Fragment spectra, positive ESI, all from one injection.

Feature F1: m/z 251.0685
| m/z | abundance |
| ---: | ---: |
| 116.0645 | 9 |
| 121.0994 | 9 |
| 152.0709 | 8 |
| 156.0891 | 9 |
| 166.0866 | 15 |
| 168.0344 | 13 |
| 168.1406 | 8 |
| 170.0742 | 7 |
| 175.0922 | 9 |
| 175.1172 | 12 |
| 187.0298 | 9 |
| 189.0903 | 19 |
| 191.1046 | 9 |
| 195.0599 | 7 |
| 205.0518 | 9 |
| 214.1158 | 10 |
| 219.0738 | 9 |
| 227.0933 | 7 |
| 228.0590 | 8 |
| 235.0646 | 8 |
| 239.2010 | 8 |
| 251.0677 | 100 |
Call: By mass alone: 152.0709 C8H10NO2+. It comes off at 148 s.

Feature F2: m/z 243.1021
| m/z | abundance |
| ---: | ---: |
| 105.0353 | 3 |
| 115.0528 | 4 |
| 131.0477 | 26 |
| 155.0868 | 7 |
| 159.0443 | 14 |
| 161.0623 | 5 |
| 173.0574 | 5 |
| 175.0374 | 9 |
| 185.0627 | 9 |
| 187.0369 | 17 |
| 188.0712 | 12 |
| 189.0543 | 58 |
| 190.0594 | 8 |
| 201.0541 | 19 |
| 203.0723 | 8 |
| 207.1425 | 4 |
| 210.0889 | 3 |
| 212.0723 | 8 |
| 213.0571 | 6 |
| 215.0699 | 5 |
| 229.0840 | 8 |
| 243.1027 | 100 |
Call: The ion is C15H15O3+. This scan alone may not settle the call. It comes off at 148 s.

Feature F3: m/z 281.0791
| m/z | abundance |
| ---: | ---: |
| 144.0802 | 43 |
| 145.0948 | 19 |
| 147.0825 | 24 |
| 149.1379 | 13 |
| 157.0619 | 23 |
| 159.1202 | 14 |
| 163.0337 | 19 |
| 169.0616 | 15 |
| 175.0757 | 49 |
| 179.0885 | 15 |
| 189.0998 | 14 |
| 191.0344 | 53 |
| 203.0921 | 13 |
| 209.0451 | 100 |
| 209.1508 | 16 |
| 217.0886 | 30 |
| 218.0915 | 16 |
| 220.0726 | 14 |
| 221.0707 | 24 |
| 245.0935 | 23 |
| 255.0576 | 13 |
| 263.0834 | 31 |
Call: Tentative composition C15H14NaO4+. This scan alone may not settle the call. It comes off at 148 s.

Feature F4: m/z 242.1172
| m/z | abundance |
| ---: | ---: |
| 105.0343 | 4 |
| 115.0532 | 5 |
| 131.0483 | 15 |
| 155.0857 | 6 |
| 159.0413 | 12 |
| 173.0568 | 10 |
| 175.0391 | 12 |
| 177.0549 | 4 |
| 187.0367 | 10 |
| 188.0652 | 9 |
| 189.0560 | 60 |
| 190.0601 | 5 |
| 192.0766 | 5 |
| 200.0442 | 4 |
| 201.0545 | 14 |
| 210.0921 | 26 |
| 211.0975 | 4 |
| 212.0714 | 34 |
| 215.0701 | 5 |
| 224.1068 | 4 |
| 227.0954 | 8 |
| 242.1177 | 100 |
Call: The ion is C15H16NO2+. It comes off at 149 s.

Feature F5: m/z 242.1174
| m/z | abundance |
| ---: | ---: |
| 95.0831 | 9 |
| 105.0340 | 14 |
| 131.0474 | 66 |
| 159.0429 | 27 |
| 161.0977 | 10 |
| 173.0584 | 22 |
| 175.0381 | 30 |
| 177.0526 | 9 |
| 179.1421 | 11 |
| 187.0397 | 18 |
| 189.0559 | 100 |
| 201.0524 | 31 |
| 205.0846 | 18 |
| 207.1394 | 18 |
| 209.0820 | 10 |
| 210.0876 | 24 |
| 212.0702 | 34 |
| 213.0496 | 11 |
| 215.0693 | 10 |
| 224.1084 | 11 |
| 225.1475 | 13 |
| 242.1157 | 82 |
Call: The ion is C15H16NO2+. It comes off at 150 s.

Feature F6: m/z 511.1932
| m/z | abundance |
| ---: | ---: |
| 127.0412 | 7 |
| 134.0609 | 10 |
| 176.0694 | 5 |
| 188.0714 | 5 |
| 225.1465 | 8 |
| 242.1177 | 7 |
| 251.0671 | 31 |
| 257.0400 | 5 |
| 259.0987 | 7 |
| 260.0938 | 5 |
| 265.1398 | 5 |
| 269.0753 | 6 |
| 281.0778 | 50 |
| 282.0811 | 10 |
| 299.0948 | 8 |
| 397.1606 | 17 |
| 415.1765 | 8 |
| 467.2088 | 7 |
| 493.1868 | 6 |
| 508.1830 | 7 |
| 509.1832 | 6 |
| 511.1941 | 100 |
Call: Tentative composition C26H32NaO9+. This scan alone may not settle the call. It comes off at 153 s.
Candidates for C26H32O9 [M+Na]+, with the chance of each: Ichangin, CC(C)(O)C1CC(=O)C2(C)C(CCC3(C)C(c4ccoc4)OC(=O)C4OC432)C12COC(=O)CC2O 0.21; CC1(C)OC(=O)CC(O)C2(C)C1CC(=O)C1(C)C2C(O)CC2(C)C(c3ccoc3)OC(=O)C3OC321 0.08; none of these 0.71
Annotated peaks: 225.1465 C11H22NaO3+; 251.0671 C14H12NaO3+; 265.1398 C13H22NaO4+; 281.0778 C15H14NaO4+; 397.1606 C21H26NaO6+; 415.1765 C23H27O7+; 511.1941 precursor

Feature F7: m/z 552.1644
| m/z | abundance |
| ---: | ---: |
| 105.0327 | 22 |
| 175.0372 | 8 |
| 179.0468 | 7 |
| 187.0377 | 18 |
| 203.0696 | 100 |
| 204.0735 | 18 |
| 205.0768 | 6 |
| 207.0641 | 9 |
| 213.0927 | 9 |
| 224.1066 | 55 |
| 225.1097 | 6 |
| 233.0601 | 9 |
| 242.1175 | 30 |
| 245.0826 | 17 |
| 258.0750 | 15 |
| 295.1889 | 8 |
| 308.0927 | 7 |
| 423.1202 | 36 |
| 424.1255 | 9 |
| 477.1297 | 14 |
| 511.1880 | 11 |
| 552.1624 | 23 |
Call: Tentative composition C24H30N3O10S+. It comes off at 154 s.
Candidates for C24H29N3O10S [M+H]+, with the chance of each: CC1(C)Oc2ccc3ccc(=O)oc3c2C(SCC(NC(=O)CCC(N)C(=O)O)C(=O)NCC(=O)O)C1O (in silico) 0.12; none of these 0.88
Annotated peaks: 105.0327 C7H5O+; 203.0696 C12H11O3+; 207.0641 C11H11O4+; 308.0927 C18H14NO4+; 423.1202 C19H23N2O7S+; 477.1297 C22H25N2O8S+; 552.1624 precursor

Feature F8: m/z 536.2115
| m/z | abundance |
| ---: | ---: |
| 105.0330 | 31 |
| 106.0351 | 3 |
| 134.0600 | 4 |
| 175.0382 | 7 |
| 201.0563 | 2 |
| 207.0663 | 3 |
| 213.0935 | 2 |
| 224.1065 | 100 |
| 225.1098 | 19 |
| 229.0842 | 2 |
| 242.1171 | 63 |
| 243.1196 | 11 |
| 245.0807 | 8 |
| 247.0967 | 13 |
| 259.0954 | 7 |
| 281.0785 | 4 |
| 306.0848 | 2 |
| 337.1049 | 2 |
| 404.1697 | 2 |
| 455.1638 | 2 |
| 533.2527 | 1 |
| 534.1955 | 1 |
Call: Tentative composition C26H34NO11+. It comes off at 154 s.
Annotated peaks: 105.0330 C7H5O+; 175.0382 C10H7O3+; 224.1065 C15H14NO+; 242.1171 C15H16NO2+; 245.0807 C14H13O4+; 247.0967 C14H15O4+; 259.0954 C15H15O4+

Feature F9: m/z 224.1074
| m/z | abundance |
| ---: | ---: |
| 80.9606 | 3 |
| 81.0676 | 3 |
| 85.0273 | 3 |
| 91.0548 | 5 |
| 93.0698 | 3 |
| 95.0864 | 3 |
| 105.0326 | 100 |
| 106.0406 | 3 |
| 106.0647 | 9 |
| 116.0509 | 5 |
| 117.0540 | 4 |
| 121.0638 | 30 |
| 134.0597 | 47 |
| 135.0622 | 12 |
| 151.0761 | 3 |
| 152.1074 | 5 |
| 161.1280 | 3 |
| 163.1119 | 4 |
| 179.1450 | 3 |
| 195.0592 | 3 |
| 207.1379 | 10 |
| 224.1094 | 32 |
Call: The ion is C15H14NO+. This scan alone may not settle the call. It comes off at 154 s.
Candidates, with the chance of each: Benzamide, N-[(2S)-2-hydroxy-2-phenylethyl]-, O=C(NCC(O)c1ccccc1)c1ccccc1 as [M+H-H2O]+ 0.16; 2,5-diphenyl-4,5-dihydro-1,3-oxazole, c1ccc(C2=NCC(c3ccccc3)O2)cc1 as [M+H]+ 0.06; none of these 0.78
Annotated peaks: 91.0548 C7H7+; 105.0326 C7H5O+; 106.0647 C7H8N+; 121.0638 C8H9O+; 134.0597 C8H8NO+

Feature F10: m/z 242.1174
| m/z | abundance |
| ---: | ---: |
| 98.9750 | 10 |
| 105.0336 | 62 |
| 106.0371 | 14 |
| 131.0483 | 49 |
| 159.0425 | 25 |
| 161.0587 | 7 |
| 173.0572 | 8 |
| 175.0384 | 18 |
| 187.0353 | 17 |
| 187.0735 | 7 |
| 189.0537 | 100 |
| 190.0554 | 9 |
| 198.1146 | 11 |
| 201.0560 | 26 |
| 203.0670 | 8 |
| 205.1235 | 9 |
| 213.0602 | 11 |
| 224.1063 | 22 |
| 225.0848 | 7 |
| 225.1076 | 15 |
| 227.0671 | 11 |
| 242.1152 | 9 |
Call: The ion is C15H16NO2+. Some main peaks are unassigned, so the spectrum may be mixed. It comes off at 155 s.

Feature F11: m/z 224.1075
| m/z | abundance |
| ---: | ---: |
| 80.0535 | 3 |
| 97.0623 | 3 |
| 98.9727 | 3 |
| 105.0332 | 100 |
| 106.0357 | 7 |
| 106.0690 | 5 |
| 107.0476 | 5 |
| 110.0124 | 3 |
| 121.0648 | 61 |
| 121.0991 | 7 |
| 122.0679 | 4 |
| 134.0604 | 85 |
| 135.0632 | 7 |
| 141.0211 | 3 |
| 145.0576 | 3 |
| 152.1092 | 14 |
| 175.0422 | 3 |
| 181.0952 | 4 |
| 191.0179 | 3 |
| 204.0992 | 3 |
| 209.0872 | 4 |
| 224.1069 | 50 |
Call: Likely formula C15H13NO ([M+H]+, ion C15H14NO+). This scan alone may not settle the call. It comes off at 156 s.
Annotated peaks: 105.0332 C7H5O+; 121.0648 C8H9O+; 134.0604 C8H8NO+; 224.1069 precursor

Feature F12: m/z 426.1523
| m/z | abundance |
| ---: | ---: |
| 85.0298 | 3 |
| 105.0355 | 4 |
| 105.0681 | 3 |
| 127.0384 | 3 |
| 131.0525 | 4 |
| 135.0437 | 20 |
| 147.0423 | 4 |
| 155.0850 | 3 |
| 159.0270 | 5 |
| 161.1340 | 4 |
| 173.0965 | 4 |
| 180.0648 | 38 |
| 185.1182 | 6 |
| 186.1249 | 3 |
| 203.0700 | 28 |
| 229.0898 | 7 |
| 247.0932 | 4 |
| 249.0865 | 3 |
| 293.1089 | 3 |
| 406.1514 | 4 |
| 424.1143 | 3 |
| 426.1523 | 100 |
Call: Tentative composition C21H25NNaO7+. Another ion of the same compound would help confirm this. It comes off at 156 s.
Annotated peaks: 127.0384 C6H7O3+; 135.0437 C8H7O2+; 147.0423 C7H8NaO2+; 155.0850 C12H11+; 159.0270 C4H8NaO5+; 173.0965 C12H13O+; 180.0648 C9H10NO3+; 185.1182 C11H16NNa+•; 186.1249 C11H17NNa+; 203.0700 C12H11O3+; 247.0932 C12H16NaO4+; 426.1523 precursor

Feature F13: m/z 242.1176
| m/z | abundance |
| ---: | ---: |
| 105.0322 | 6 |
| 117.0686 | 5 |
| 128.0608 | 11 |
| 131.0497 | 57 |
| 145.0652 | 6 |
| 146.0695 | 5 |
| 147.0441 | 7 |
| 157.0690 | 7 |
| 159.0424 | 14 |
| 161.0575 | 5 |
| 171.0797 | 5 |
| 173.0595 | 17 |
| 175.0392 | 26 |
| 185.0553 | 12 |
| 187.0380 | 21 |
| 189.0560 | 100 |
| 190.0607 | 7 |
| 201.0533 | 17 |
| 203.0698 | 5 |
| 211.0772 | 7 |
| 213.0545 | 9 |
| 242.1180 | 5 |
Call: The ion is C15H16NO2+. It comes off at 157 s.

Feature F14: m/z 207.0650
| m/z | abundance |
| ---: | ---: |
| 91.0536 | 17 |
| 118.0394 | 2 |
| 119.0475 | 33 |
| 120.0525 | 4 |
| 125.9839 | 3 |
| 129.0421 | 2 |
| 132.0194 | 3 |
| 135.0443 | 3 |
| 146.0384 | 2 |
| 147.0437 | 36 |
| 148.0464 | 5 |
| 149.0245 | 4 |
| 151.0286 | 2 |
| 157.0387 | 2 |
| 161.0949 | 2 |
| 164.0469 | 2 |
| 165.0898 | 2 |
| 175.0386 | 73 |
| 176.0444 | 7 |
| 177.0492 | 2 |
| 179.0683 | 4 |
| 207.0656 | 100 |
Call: Likely formula C11H10O4 ([M+H]+, ion C11H11O4+). This scan alone may not settle the call. It comes off at 161 s.
Annotated peaks: 91.0536 C7H7+; 135.0443 C8H7O2+; 147.0437 C9H7O2+; 175.0386 C10H7O3+; 207.0656 precursor

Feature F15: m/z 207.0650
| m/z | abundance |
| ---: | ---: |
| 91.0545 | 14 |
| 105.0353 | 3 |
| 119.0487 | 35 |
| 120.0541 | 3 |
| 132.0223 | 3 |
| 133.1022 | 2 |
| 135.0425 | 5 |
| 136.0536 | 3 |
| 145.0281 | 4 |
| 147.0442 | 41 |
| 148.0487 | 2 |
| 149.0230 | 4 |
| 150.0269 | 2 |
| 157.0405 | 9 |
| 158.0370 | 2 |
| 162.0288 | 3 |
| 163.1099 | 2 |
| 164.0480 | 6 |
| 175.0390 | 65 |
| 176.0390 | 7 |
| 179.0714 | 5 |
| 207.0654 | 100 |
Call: [M+H-H2O]+ of C11H12O5, probably Sinapic acid, COc1cc(C=CC(=O)O)cc(OC)c1O. Likely class: Cinnamic acids and derivatives. It comes off at 162 s.
Candidates for C11H12O5 [M+H-H2O]+, with the chance of each: Sinapic acid, COc1cc(C=CC(=O)O)cc(OC)c1O 0.82; none of these 0.18
Annotated peaks: 91.0545 C7H7+ benzyl/tropylium; 119.0487 C8H7O+; 145.0281 C9H5O2+; 147.0442 C9H7O2+ coumaroyl acylium; 149.0230 C8H5O3+; 175.0390 C10H7O3+; 207.0654 precursor

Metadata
Species: Citrus sinensis
Instrument: maXis 4G
Preparation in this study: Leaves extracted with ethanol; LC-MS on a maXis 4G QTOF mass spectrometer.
Sample metadata: method: maXis 4G LC-MS; material: leaf; extract: ethanol
Project: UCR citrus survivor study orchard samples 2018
Keywords: citrus, greening, HLB, leaf, orchard, florida
Accession: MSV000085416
